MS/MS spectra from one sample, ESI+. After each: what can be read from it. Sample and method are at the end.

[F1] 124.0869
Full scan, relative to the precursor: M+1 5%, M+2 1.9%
124.087 100 C6H10N3+ (precursor)
83.061 9 C4H7N2+
107.061 2 C6H7N2+
Identity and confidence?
Ion formula C6H10N3+; adduct and structure open. A better scan would help confirm this. Estimated probability 0.98. Retention 0.4 min. Collision energy 30.

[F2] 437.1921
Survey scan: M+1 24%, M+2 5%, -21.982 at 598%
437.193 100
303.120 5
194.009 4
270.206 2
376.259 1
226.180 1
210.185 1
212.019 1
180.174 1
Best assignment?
Ion formula C24H30NaO6+; adduct and structure open. A better scan would help confirm this. Retention 0.5 min. Collision energy 30.

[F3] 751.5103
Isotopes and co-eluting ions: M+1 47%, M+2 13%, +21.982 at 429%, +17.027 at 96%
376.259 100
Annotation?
Ion formula probably C42H67N6O6+. Likely class: Benzene and substituted derivatives. Estimated probability 0.81. Retention 0.5 min. Collision energy 30.

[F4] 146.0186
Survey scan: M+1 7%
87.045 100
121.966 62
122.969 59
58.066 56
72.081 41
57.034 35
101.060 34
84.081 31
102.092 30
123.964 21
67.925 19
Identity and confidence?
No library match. No confident formula. Retention 0.4 min. Collision energy 30.

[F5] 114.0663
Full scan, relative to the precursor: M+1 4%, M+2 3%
114.066 100 C4H8N3O+ (precursor)
86.072 14 C3H8N3+
72.081 2
72.045 2 C3H6NO+
96.081 1
58.066 1 C3H8N+
Identity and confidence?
Ion C4H8N3O+, likely [M+H]+ of C4H7N3O; structure open. Estimated probability 0.89. Retention 0.4 min. Collision energy 30.
Ranked candidates for C4H7N3O [M+H]+: 27% Creatinine, Cn1cc(O)nc1N; 73% none of these

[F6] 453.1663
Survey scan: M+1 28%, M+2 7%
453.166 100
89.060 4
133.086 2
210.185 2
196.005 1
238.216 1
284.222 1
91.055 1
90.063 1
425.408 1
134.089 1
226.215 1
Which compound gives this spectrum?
Ion formula C24H30KO6+; adduct and structure open. Another ion of the same compound would help confirm this. Retention 0.5 min. Collision energy 30.

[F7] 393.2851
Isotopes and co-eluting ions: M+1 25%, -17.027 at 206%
376.259 100 C21H34N3O3+
What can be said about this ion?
Ion formula probably C21H37N4O3+. Estimated probability 0.63. Retention 0.6 min. Collision energy 30.
Ranked candidates for C21H33N3O3 [M+NH4]+: 45% CC(C)(C)C(=O)Nc1cc(NC(=O)C(C)(C)C)cc(NC(=O)C(C)(C)C)c1; 55% none of these

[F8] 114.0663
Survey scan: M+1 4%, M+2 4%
114.066 100 C4H8N3O+ (precursor)
86.072 14 C3H8N3+
72.081 3
72.045 2 C3H6NO+
58.066 1 C3H8N+
104.082 1
What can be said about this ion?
Ion formula C4H8N3O+; adduct and structure open. Estimated probability 1.00. Retention 0.4 min. Collision energy 30.
Ranked candidates: 30% Creatine, CN(CC(=O)O)C(=N)N as [M+H-H2O]+; 14% Creatinine, CN1CC(=O)NC1=N as [M+H]+; 56% none of these

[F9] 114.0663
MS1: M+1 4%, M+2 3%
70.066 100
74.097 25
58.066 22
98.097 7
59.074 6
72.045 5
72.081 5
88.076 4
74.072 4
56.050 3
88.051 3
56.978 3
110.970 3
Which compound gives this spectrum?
Ion formula C4H8N3O+; adduct and structure open. A better scan would help confirm this. Retention 0.4 min. Collision energy 30.

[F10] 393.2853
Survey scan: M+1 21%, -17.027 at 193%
376.259 100 C21H34N3O3+
Annotation?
Ion formula probably C21H37N4O3+. Estimated probability 0.68. Retention 0.5 min. Collision energy 30.
Ranked candidates for C21H33N3O3 [M+NH4]+: 50% CC(C)(C)C(=O)Nc1cc(NC(=O)C(C)(C)C)cc(NC(=O)C(C)(C)C)c1; 50% none of these

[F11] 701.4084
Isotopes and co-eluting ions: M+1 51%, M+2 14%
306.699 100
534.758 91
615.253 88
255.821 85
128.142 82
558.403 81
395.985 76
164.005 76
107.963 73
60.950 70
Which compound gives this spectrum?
Ion formula C42H63KO4P+; adduct and structure open. Another ion of the same compound would help confirm this. Retention 0.4 min. Collision energy 30.

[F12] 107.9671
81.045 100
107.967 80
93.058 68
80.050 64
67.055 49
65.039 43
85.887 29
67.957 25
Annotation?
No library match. No confident formula. Retention 0.4 min. Collision energy 30.

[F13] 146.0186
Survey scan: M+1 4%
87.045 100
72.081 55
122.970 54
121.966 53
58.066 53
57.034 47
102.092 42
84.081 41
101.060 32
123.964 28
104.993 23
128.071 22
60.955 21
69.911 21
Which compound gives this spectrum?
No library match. No confident formula. Retention 0.4 min. Collision energy 30.

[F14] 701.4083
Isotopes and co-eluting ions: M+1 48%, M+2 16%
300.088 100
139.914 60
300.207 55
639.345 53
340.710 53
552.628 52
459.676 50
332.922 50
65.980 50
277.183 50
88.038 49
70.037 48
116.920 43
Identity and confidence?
Ion formula C42H63KO4P+; adduct and structure open. Another ion of the same compound would help confirm this. Retention 0.3 min. Collision energy 30.

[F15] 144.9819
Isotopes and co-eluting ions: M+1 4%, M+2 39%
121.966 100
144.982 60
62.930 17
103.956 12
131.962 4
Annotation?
Reads as inorganic or metal-containing ion. Estimated probability 0.80. Retention 0.4 min. Collision energy 30.

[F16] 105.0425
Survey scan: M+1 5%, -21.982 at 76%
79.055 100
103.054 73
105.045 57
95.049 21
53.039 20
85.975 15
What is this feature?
Ion formula C4H6N2Na+; adduct and structure open. Another ion of the same compound would help confirm this. Retention 0.6 min. Collision energy 30.

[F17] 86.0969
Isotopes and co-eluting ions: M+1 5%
86.097 100 C5H12N+ (precursor)
71.074 92
56.050 11 C3H6N+
70.066 2
58.066 2
Annotation?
Ion formula probably C5H12N+. Estimated probability 0.84. Retention 0.3 min. Collision energy 30.
Ranked candidates: 17% n,n,n-trimethylethenaminium, C=C[N+](C)(C)C as [M]+; 7% diethyl(methanidylidene)azanium, [CH-]=[N+](CC)CC as [M+H]+; 3% N-ethenyl-N-methylethanamine, C=CN(C)CC as [M+H]+; 73% none of these

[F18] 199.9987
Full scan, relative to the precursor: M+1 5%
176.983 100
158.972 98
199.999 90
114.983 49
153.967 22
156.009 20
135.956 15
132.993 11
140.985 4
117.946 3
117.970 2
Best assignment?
Reads as inorganic or metal-containing ion. Estimated probability 0.80. Retention 0.4 min. Collision energy 30.

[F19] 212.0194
212.020 100 C9H10NOS2+ (precursor)
194.009 73 C9H8NS2+
167.993 54 C7H6NS2+
97.065 36
195.138 26
149.132 11
109.101 9
166.159 8
83.086 6
177.127 6
67.055 6 C5H7+
93.070 6 C7H9+
71.050 6 C4H7O+
81.070 5 C6H9+
What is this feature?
[M+H]+ of C9H9NOS2; best candidate, uncertain: 2-(1,3-benzothiazol-2-ylsulfanyl)ethanol, OCCSc1nc2ccccc2s1. Estimated probability 0.56. The spectrum may be mixed. Retention 0.6 min. Collision energy 30.
Ranked candidates for C9H9NOS2 [M+H]+: 56% 2-(1,3-benzothiazol-2-ylsulfanyl)ethanol, OCCSc1nc2ccccc2s1; 4% 1-(1,3-benzothiazol-2-ylsulfanyl)ethanol, CC(O)Sc1nc2ccccc2s1; 40% none of these

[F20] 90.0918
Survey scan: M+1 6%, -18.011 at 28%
72.081 100 C4H10N+
90.092 54 C4H12NO+ (precursor)
70.066 8
What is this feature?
[M+H]+ of C4H11NO; a weak lead is Dimethylethanolamine, CN(C)CCO or something close to it. Likely class: Organonitrogen compounds. Estimated probability 0.52. Retention 0.4 min. Collision energy 30.
Ranked candidates for C4H11NO [M+H]+: 45% Dimethylethanolamine, CN(C)CCO; 55% none of these

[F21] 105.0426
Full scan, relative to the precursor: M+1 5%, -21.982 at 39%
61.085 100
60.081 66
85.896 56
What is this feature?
Ion formula probably C4H6N2Na+. Another ion of the same compound would help confirm this. Retention 0.4 min. Collision energy 30.

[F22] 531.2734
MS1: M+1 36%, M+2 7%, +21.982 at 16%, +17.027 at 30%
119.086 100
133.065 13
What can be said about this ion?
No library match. Formula candidates: C33H39O6+ (100% of fragment height); C25H43N2O8S+ (100% of fragment height); C26H44O9P+ (100% of fragment height). Top candidate: [M+H]+ of C33H38O6. Under C33H39O6+: fragments: 133.065 C9H9O+, 119.086 C9H11+. Retention 0.5 min. Collision energy 30.

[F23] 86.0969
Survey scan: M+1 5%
86.097 100 C5H12N+ (precursor)
71.074 88
56.050 10 C3H6N+
70.066 2
Annotation?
Ion formula probably C5H12N+. Estimated probability 0.84. Retention 0.4 min. Collision energy 30.
Ranked candidates: 17% n,n,n-trimethylethenaminium, C=C[N+](C)(C)C as [M]+; 7% diethyl(methanidylidene)azanium, [CH-]=[N+](CC)CC as [M+H]+; 3% N-ethenyl-N-methylethanamine, C=CN(C)CC as [M+H]+; 73% none of these

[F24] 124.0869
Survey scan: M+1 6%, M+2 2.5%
124.087 100 C6H10N3+ (precursor)
83.061 9 C4H7N2+
107.061 2 C6H7N2+
Best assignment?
Ion formula C6H10N3+; adduct and structure open. A better scan would help confirm this. Estimated probability 0.98. Retention 0.4 min. Collision energy 30.

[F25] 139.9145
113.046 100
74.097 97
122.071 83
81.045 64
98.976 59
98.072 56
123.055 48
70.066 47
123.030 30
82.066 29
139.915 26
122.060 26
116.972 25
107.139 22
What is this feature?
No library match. No confident formula. Retention 0.4 min. Collision energy 30.

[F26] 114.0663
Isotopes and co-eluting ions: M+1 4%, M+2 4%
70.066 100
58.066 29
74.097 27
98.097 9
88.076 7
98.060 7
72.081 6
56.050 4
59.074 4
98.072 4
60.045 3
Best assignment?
Ion formula C4H8N3O+; adduct and structure open. A better scan would help confirm this. Retention 0.4 min. Collision energy 30.

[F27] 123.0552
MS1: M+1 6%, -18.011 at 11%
123.055 100 C6H7N2O+ (precursor)
80.050 14 C5H6N+
96.045 3 C5H6NO+
78.034 2 C5H4N+
106.029 2 C6H4NO+
Best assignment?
[M+H]+ of C6H6N2O; probably Nicotinamide, NC(=O)c1cccnc1 or a near isomer. Likely class: Pyridines and derivatives. Estimated probability 0.73. Retention 0.6 min. Collision energy 30.
Ranked candidates for C6H6N2O [M+H]+: 22% Nicotinamide, NC(=O)c1cccnc1; 78% none of these

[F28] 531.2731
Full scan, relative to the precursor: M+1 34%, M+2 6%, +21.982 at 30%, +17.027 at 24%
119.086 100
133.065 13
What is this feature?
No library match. Formula candidates: C33H39O6+ (100% of fragment height); C26H44O9P+ (100% of fragment height); C25H43N2O8S+ (100% of fragment height). Top candidate: [M+H]+ of C33H38O6. Under C33H39O6+: fragments: 133.065 C9H9O+, 119.086 C9H11+. Retention 0.6 min. Collision energy 30.

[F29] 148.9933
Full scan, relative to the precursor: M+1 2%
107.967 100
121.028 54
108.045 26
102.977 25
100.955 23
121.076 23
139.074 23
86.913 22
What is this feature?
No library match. No confident formula. Retention 0.4 min. Collision energy 30.

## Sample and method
Source: Mus musculus
Acquired on: Thermo Q Exactive HF-X Orbitrap
Genotype: hepatic Pptc7 knockout
Extract: acetonitrile/methanol/water 4/4/2
Treatment: fasting 18 h
Method: HILIC positive mode
Material: Liver
Sample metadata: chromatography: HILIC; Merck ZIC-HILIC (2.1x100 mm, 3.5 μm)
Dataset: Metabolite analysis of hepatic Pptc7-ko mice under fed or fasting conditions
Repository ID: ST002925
